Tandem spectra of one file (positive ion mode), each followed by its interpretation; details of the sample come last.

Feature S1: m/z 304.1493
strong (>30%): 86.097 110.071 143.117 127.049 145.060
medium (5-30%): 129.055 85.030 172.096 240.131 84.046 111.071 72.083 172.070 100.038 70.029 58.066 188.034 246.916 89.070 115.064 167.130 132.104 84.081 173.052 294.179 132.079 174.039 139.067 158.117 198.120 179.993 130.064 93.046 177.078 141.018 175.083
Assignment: Ion formula probably C12H22N3O6+. This spectrum alone may not be enough to confirm it.
Chance of each structure for C12H21N3O6 [M+H]+: Nicotianamine, NC(CCNC(CCN1CCC1C(=O)O)C(=O)O)C(=O)O 0.26 | not listed 0.74
Peak formulas, by exact mass: 70.029 = C3H4NO+ | 84.081 = C5H10N+ | 86.097 = C5H12N+ | 89.070 = C3H9N2O+ | 100.038 = C4H6NO2+ | 110.071 = C5H8N3+ | 127.049 = C5H7N2O2+ | 129.055 = C6H9O3+ | 130.064 = C9H8N+ | 141.018 = C6H5O4+ | 143.117 = C7H15N2O+ | 145.060 = C5H9N2O3+ | 158.117 = C8H16NO2+ | 172.070 = C6H10N3O3+ | 172.096 = C8H14NO3+ | 174.039 = C6H8NO5+

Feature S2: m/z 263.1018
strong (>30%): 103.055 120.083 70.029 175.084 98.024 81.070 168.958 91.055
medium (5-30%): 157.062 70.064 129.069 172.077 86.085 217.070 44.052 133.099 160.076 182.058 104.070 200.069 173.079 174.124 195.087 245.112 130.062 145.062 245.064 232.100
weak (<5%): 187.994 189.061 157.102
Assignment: Composition C13H15N2O4+; not identified further.

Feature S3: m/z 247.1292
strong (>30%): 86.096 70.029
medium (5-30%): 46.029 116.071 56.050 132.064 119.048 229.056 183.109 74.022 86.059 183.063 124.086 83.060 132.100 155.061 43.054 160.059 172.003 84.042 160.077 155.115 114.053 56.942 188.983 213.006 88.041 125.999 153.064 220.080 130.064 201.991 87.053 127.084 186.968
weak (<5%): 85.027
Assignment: Ion formula probably C10H19N2O5+. Class: Carboxylic acids and derivatives.
Chance of each structure for C10H18N2O5 [M+H]+: beta-Aspartylleucine, CC(C)CC(NC(=O)CC(N)C(=O)O)C(=O)O 0.09 | Leu-Asp, CC(C)CC(N)C(=O)NC(CC(=O)O)C(=O)O 0.05 | Ile-Asp, CCC(C)C(N)C(=O)NC(CC(=O)O)C(=O)O 0.05 | not listed 0.81
Peak formulas, by exact mass: 43.054 = C3H7+ | 46.029 = CH4NO+ | 56.050 = C3H6N+ | 70.029 = C3H4NO+ | 83.060 = C4H7N2+ | 86.059 = C4H8NO+ | 86.096 = C5H12N+ | 116.071 = C5H10NO2+ | 119.048 = C8H7O+ | 132.064 = C5H10NO3+

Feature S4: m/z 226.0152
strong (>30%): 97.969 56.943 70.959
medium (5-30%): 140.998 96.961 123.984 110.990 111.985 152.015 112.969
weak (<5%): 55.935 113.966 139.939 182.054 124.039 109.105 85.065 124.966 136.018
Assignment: Likely inorganic or metal-containing ion.

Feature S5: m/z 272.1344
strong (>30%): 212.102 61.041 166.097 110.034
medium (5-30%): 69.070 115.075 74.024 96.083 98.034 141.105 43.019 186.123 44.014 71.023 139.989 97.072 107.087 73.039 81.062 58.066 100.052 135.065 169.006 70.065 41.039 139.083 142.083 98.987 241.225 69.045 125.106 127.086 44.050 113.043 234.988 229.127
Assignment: Likely formula C10H17N5O4 ([M+H]+, ion C10H18N5O4+).
Peak formulas, by exact mass: 41.039 = C3H5+ | 44.014 = CH2NO+ | 44.050 = C2H6N+ | 58.066 = C3H8N+ | 69.045 = C3H5N2+ | 69.070 = C5H9+ | 70.065 = C4H8N+ | 71.023 = C2H3N2O+ | 73.039 = C2H5N2O+ | 74.024 = C2H4NO2+ | 98.034 = C3H4N3O+ | 110.034 = C4H4N3O+ | 115.075 = C6H11O2+ | 125.106 = C7H13N2+ | 127.086 = C6H11N2O+ | 166.097 = C8H12N3O+ | 186.123 = C8H16N3O2+ | 212.102 = C9H14N3O3+

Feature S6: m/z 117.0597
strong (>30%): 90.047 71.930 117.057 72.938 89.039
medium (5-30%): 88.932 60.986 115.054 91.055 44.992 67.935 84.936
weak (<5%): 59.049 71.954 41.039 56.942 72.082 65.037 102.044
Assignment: Unknown.

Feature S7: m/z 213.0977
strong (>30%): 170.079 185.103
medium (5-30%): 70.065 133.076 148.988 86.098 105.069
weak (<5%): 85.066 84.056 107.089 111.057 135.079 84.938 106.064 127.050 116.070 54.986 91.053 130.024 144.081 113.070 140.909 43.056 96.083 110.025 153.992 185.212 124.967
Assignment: Ion formula probably C8H13N4O3+.
Peak formulas, by exact mass: 70.065 = C4H8N+ | 84.056 = C3H6N3+ | 85.066 = C5H9O+ | 170.079 = C6H10N4O2+• | 185.103 = C7H13N4O2+

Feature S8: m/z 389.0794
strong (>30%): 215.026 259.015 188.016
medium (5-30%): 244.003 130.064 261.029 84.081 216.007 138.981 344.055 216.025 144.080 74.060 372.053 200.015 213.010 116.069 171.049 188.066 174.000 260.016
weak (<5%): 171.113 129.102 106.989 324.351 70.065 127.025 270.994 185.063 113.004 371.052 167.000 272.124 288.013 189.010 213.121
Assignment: Reads as iron adduct ion (FeC17H21N2O5+).

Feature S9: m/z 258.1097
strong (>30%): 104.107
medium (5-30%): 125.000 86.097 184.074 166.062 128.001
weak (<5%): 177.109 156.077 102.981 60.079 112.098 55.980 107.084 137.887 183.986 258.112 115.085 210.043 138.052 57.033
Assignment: Fragments with one fitting formula: 104.107 C5H14NO+, 86.097 C5H12N+. Often a marker: 104.107 (choline); isomers are possible. Ranked ion formulas (unconfirmed): C8H21NO6P+, score 0.34. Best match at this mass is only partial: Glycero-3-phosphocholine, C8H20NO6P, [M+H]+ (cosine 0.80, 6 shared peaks).

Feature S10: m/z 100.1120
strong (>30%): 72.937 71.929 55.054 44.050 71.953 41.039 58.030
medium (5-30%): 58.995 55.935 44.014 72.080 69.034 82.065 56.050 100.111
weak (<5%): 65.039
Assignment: Likely formula C6H13N ([M+H]+, ion C6H14N+). Much of the strong signal is not assigned to this ion.

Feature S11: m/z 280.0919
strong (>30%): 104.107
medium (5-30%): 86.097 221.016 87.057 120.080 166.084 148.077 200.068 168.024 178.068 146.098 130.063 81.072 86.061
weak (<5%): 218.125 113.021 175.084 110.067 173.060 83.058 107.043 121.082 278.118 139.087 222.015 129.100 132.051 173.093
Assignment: Tentatively Glycero-3-phosphocholine, C[N+](C)(C)CCOP(=O)([O-])OCC(O)CO (C8H20NO6P, [M+Na]+). Class: Glycerophospholipids.
Chance of each structure for C8H20NO6P [M+Na]+: Glycero-3-phosphocholine, C[N+](C)(C)CCOP(=O)([O-])OCC(O)CO 0.58 | beta-glycerylphosphocholine, C[N+](C)(C)CCOP(=O)([O-])OC(CO)CO 0.13 | not listed 0.29
Peak formulas, by exact mass: 86.097 = C5H12N+ | 104.107 = C5H14NO+ | 113.021 = C3H6NaO3+ | 120.080 = C8H10N+ | 200.068 = C5H15NO5P+

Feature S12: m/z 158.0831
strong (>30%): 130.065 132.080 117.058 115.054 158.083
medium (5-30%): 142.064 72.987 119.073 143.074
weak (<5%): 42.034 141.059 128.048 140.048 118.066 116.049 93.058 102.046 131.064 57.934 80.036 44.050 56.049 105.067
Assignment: Fragments with one fitting formula: 142.064 C10H8N+, 130.065 C9H8N+, 115.054 C9H7+. Often a marker: 130.065 (indole methylene); isomers are possible.

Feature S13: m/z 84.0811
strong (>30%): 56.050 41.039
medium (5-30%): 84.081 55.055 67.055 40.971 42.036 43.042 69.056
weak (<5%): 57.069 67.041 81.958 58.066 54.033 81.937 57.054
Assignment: Neutral losses: NH3 to 67.055, C2H4 to 56.050. Fragments with one fitting formula: 55.055 C4H7+.

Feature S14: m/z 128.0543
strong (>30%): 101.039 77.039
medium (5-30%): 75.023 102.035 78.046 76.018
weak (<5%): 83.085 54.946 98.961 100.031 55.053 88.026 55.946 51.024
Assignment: Not annotated.

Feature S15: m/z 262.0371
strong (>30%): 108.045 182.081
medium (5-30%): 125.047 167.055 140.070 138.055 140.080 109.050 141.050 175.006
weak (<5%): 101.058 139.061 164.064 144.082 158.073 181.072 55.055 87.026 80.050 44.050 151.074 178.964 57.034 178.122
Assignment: Neutral losses: SO3 to 182.081. Fragments with one fitting formula: 140.070 C7H10NO2+.

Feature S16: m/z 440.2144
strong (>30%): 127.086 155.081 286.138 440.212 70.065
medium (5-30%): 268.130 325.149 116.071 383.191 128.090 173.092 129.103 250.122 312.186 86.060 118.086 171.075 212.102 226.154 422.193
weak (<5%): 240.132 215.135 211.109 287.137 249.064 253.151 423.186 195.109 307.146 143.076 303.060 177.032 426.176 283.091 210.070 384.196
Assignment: [M+H]+ of C19H29N5O7; a weak lead is NCC(=O)N1CCCC1C(=O)N1CC(O)CC1C(=O)NCC(=O)N1CCCC1C(=O)O or something close to it.
Chance of each structure for C19H29N5O7 [M+H]+: NCC(=O)N1CCCC1C(=O)N1CC(O)CC1C(=O)NCC(=O)N1CCCC1C(=O)O 0.69 | not listed 0.31
Peak formulas, by exact mass: 70.065 = C4H8N+ | 86.060 = C4H8NO+ | 116.071 = C5H10NO2+ | 118.086 = C5H12NO2+ | 127.086 = C6H11N2O+ | 129.103 = C6H13N2O+ | 155.081 = C7H11N2O2+ | 173.092 = C7H13N2O3+ | 212.102 = C9H14N3O3+ | 226.154 = C11H20N3O2+ | 250.122 = C17H16NO+ | 268.130 = C14H20O5+• | 286.138 = C12H20N3O5+ | 325.149 = C14H21N4O5+ | 383.191 = C17H27N4O6+ | 440.212 = C19H30N5O7+ (precursor)

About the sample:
Source: Homo sapiens
MS platform: 6545 Q-TOF LC/MS
Title: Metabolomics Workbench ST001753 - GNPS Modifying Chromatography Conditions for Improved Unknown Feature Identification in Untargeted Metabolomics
